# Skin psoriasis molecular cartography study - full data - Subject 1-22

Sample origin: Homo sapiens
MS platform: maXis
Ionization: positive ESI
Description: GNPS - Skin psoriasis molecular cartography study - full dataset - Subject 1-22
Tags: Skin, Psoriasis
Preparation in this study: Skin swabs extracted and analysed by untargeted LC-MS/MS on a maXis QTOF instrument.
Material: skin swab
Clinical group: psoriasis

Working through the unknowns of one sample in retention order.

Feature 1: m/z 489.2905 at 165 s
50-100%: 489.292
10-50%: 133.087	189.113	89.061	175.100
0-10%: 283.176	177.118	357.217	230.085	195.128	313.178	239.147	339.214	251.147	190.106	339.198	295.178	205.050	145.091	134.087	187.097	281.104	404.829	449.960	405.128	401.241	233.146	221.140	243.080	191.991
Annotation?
Tentative composition C21H45O12+.

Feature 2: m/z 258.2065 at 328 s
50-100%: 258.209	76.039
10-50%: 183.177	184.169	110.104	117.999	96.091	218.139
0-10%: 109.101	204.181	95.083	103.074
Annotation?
Low-mass fragments fit 109.101 C8H13+, 76.039 C2H6NO2+.

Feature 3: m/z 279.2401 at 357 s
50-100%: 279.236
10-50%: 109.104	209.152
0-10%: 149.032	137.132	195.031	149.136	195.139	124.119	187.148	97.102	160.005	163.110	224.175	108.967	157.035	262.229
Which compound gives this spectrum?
Low-mass fragments fit 97.102 C7H13+.

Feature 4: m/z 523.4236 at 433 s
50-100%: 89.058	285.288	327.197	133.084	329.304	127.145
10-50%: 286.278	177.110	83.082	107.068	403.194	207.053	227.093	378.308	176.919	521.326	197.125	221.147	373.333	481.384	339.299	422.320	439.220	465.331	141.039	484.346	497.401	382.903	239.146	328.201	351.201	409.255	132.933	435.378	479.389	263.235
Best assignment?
Tentative composition C28H59O8+. A better scan would help confirm this. Much of the strong signal is not assigned to this ion.

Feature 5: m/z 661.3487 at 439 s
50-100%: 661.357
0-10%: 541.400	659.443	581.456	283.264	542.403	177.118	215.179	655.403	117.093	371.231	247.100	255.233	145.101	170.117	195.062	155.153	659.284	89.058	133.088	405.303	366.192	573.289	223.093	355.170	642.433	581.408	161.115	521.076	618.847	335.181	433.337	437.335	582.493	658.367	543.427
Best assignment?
Low-mass fragments fit 155.153 C9H19N2+, 145.101 C11H13+.
